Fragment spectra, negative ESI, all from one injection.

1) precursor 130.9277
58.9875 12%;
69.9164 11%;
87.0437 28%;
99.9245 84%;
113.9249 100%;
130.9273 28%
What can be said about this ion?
Likely inorganic or metal-containing ion. Estimated probability 0.80. Observed at 1.3 min. Energy setting: 21.5.

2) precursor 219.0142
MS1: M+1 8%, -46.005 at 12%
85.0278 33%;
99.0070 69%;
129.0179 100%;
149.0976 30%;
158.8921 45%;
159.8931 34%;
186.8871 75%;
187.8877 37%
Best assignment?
Likely inorganic or metal-containing ion. Estimated probability 0.80. Observed at 1.4 min. Energy setting: 21.5.

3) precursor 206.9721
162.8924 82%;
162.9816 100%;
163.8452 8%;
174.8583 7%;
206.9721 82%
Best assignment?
Likely inorganic or metal-containing ion. Estimated probability 0.80. Observed at 1.4 min. Energy setting: 21.5.

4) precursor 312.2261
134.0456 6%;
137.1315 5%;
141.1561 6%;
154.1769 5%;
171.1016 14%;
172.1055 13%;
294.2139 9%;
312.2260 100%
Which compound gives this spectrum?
The ion is C18H31O4-. What was isolated is the M+1 isotope of that ion. Observed at 1.4 min. Energy setting: 21.5.

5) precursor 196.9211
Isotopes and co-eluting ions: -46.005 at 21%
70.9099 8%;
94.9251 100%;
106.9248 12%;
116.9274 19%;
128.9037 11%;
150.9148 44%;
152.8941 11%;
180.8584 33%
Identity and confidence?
Likely inorganic or metal-containing ion. This scan alone may not settle the call. Estimated probability 0.78. Observed at 1.4 min. Energy setting: 21.5.

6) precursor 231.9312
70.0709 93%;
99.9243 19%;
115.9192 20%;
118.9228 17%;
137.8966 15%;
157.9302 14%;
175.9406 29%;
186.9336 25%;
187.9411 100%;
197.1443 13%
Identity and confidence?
Likely inorganic or metal-containing ion. Estimated probability 0.80. Observed at 1.3 min. Energy setting: 21.5.

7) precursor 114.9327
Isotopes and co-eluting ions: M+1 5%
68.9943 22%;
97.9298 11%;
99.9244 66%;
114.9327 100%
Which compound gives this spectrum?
Likely inorganic or metal-containing ion. This scan alone may not settle the call. Estimated probability 0.78. Observed at 1.3 min. Energy setting: 21.5.

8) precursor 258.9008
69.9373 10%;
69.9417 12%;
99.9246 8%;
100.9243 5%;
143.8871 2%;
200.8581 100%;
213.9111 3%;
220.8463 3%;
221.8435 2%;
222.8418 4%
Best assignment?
Likely inorganic or metal-containing ion. Estimated probability 0.80. Observed at 1.3 min. Energy setting: 21.5.

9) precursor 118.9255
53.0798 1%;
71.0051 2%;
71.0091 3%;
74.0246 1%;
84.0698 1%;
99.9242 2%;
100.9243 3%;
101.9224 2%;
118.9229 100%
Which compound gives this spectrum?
Likely inorganic or metal-containing ion. This scan alone may not settle the call. Estimated probability 0.78. The spectrum may be mixed. Observed at 1.3 min. Energy setting: 21.5.

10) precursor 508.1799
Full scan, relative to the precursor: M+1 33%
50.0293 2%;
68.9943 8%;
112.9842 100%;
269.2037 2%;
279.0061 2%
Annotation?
Ion formula probably C22H31NNaO11-. Another ion of the same compound would help confirm this. Observed at 1.4 min. Energy setting: 21.5.

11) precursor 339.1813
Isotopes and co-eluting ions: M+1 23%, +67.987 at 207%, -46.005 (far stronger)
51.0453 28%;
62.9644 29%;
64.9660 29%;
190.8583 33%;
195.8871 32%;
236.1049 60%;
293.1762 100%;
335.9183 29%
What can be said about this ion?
The ion is C18H27O6-. This scan alone may not settle the call. Observed at 1.3 min. Energy setting: 21.5.

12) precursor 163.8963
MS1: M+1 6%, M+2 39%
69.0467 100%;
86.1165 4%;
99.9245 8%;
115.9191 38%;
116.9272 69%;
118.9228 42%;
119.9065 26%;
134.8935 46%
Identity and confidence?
Likely inorganic or metal-containing ion. Estimated probability 0.80. Observed at 1.4 min. Energy setting: 21.5.

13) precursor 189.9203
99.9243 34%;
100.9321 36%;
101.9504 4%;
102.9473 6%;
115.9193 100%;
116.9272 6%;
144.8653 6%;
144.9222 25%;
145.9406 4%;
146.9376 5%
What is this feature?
Likely inorganic or metal-containing ion. Estimated probability 0.80. Observed at 1.3 min. Energy setting: 21.5.

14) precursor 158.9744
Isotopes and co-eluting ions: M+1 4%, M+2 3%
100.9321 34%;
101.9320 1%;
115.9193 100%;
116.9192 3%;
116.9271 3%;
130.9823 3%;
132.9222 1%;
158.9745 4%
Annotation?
Likely inorganic or metal-containing ion. Estimated probability 0.80. Observed at 1.3 min. Energy setting: 21.5.

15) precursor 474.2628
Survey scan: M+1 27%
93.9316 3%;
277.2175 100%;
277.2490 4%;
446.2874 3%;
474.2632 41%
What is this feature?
Probably LPE 18:3, C23H42NO7P, as [M-H]-. Estimated probability 0.81. Observed at 1.4 min. Energy setting: 21.5.
Peaks:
474.2632 C23H41NO7P- (precursor)
277.2175 C18H29O2-

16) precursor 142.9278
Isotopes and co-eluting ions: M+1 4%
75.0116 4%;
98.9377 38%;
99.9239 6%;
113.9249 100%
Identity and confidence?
Likely inorganic or metal-containing ion. Estimated probability 0.80. Observed at 1.3 min. Energy setting: 21.5.

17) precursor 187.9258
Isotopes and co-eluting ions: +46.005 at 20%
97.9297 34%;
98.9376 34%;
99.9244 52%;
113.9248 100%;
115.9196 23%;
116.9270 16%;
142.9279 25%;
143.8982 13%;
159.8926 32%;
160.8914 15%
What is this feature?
Likely inorganic or metal-containing ion. Estimated probability 0.80. Observed at 1.4 min. Energy setting: 21.5.

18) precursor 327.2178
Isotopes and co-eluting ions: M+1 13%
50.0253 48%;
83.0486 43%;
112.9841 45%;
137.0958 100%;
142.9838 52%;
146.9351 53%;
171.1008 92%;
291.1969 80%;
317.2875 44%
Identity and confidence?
Ion formula probably C18H31O5-. Much of the strong signal is not assigned to this ion. Observed at 1.4 min. Energy setting: 21.5.

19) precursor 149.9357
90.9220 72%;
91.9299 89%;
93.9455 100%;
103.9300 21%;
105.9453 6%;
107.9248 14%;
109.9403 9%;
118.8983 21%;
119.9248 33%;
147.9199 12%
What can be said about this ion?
Likely inorganic or metal-containing ion. Estimated probability 0.80. Observed at 1.3 min. Energy setting: 21.5.

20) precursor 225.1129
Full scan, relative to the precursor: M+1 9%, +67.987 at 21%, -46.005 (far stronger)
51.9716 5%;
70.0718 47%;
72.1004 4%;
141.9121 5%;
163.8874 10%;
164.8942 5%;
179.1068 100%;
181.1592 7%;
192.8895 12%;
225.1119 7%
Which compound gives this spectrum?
Ion formula probably C12H17O4-. This scan alone may not settle the call. Estimated probability 0.83. Observed at 1.4 min. Energy setting: 21.5.
Peaks:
225.1119 C12H17O4- (precursor)
179.1068 C11H15O2-

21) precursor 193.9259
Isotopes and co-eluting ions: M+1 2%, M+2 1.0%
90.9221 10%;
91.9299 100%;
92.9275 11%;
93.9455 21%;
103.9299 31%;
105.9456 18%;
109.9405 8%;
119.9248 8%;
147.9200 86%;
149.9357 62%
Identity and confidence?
Likely inorganic or metal-containing ion. Estimated probability 0.80. Observed at 1.3 min. Energy setting: 21.5.

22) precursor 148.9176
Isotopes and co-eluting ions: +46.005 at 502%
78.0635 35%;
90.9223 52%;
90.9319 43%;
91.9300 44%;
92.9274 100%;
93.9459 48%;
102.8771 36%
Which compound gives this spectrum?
Likely inorganic or metal-containing ion. Estimated probability 0.80. Observed at 1.3 min. Energy setting: 21.5.

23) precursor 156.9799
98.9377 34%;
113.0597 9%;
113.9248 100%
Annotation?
Likely inorganic or metal-containing ion. Estimated probability 0.80. Observed at 1.3 min. Energy setting: 21.5.

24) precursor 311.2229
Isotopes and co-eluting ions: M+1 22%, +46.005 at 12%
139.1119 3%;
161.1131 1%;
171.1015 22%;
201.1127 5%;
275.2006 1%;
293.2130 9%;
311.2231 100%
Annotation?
The ion is C18H31O4-. This scan alone may not settle the call. Observed at 1.4 min. Energy setting: 21.5.

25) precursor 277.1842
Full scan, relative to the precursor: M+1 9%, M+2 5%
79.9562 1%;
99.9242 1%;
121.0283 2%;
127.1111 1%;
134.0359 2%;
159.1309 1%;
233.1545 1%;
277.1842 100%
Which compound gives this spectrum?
Ion formula probably C14H29O3S-. Observed at 1.3 min. Energy setting: 21.5.

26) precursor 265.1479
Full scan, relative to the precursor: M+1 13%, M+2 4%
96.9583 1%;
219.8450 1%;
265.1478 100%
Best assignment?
The ion is C12H25O4S-. This scan alone may not settle the call. Observed at 1.3 min. Energy setting: 21.5.

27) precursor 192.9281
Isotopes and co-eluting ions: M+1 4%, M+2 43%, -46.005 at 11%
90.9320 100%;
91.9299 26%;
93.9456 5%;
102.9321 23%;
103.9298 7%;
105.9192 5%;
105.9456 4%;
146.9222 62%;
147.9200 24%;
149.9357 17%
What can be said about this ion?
Likely inorganic or metal-containing ion. Estimated probability 0.80. Observed at 1.4 min. Energy setting: 21.5.

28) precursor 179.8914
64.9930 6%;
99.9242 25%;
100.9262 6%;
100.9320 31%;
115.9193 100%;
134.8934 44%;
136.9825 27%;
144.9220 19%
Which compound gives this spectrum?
Likely inorganic or metal-containing ion. Estimated probability 0.80. The spectrum may be mixed. Observed at 1.4 min. Energy setting: 21.5.

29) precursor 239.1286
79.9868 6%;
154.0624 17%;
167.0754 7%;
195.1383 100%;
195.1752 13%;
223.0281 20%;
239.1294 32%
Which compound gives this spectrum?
C13H19O4-; most likely C13H20O4 as [M-H]-. No structure assigned. This scan alone may not settle the call. Estimated probability 0.92. The spectrum may be mixed. Observed at 1.4 min. Energy setting: 21.5.
Peaks:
239.1294 C13H19O4- (precursor)
195.1383 C12H19O2-

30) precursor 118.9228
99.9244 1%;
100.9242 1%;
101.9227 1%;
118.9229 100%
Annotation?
Likely inorganic or metal-containing ion. Estimated probability 0.80. The spectrum may be mixed. Observed at 1.4 min. Energy setting: 21.5.

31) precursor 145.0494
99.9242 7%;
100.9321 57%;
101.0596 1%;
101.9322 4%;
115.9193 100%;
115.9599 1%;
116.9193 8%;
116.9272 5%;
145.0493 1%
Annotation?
Likely inorganic or metal-containing ion. Estimated probability 0.80. The spectrum may be mixed. Observed at 1.3 min. Energy setting: 21.5.

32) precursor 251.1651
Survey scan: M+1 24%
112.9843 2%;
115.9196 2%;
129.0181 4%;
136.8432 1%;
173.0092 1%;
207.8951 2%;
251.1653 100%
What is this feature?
Ion formula probably C15H23O3-. This scan alone may not settle the call. Observed at 1.3 min. Energy setting: 21.5.

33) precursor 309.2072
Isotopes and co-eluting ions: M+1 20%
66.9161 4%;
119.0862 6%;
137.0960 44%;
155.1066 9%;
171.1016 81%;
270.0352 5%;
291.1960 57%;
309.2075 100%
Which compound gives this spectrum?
The ion is C18H29O4-. This scan alone may not settle the call. Estimated probability 0.97. Observed at 1.3 min. Energy setting: 21.5.
Peaks:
309.2075 C18H29O4- (precursor)
291.1960 C18H27O3-
171.1016 C9H15O3-
119.0862 C9H11-

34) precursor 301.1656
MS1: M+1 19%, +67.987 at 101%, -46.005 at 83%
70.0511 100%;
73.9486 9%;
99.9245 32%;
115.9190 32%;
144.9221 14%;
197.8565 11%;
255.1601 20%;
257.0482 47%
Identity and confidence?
Ion formula probably C15H25O6-. This scan alone may not settle the call. Much of the strong signal is not assigned to this ion. Observed at 1.4 min. Energy setting: 21.5.

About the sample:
Organism: Solanum lycopersicum
MS platform: Thermo Q Exactive Plus Orbitrap
Material: roots
Strain: Moneymaker
Treatment: control (no waterlogging)
Extract: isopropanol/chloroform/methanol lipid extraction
Method: C30 reversed phase, negative mode
This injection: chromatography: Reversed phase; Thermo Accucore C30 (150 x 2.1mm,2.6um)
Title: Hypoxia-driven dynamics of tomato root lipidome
